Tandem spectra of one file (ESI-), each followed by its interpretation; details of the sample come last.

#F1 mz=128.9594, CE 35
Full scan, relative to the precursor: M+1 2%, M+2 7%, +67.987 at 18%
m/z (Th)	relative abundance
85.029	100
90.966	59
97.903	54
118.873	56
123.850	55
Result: Reads as inorganic or metal-containing ion. Confidence 0.65. Retention time: 0.6 min.

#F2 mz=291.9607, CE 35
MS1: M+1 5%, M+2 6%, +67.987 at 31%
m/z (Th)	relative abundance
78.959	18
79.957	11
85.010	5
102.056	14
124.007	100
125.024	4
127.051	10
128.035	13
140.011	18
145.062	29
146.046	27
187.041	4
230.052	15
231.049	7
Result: No confident match or formula. Retention time: 0.7 min.

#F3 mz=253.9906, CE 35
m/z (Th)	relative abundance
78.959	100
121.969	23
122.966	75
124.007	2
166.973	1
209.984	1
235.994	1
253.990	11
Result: Reads as inorganic or metal-containing ion. Confidence 0.80. Retention time: 0.7 min.

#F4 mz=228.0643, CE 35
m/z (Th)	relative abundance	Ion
78.959	80	O3P- loss of C6H15NO3
80.974	10	H2O3P- loss of C6H13NO3
88.040	1
96.969	100	H2O4P- loss of C6H13NO2
102.056	14	C4H8NO2- loss of C2H7O4P
128.035	11	C5H6NO3- loss of CH9O3P
146.046	30
168.043	4	C4H11NO4P- loss of C2H4O2
Result: C6H15NO6P-; most likely C6H16NO6P as [M-H]-. No structure assigned. Confidence 0.74. The spectrum may be mixed. Retention time: 0.8 min.
Candidates, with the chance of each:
9% CN(C)CC(O)C(O)COP(=O)(O)O as [M-H]- (in silico)
4% Demanyl phosphate, CN(C)CCOP(=O)(O)O as [M+CH3COO]-
4% 2-[bis(2-hydroxyethyl)amino]ethyl dihydrogen phosphate, O=P(O)(O)OCCN(CCO)CCO as [M-H]-
83% none of these

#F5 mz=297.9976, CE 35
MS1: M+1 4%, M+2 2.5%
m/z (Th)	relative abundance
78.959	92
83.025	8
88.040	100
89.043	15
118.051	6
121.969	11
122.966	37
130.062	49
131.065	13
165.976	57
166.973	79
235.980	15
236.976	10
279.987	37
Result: Neutral losses: H2O to 279.987. Retention time: 0.8 min.

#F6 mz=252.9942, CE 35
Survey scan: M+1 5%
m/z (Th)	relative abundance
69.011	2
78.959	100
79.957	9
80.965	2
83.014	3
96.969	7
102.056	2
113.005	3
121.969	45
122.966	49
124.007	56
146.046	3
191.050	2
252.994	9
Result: Reads as inorganic or metal-containing ion. Confidence 0.65. Retention time: 0.8 min.

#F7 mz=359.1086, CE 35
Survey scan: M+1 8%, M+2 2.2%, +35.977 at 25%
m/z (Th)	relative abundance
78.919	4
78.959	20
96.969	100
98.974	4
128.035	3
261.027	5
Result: Unknown. Retention time: 0.8 min.

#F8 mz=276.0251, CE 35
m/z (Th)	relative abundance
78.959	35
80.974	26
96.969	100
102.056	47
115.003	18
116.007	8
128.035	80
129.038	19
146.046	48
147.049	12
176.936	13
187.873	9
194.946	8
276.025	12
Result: No annotation. The spectrum may be mixed. Retention time: 1.1 min.

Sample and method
Source: Homo sapiens
MS platform: Thermo Fusion Tribrid Orbitrap
Material: colon biopsy
Clinical group: ulcerative colitis
Treatment: after FMT-AID
Sample metadata: factor: Post-FMT; chromatography: Reversed phase; ACQUITY UPLC CSH C18 (100 x 1 mm, 1.7 um); sample source: Biopsy
Dataset: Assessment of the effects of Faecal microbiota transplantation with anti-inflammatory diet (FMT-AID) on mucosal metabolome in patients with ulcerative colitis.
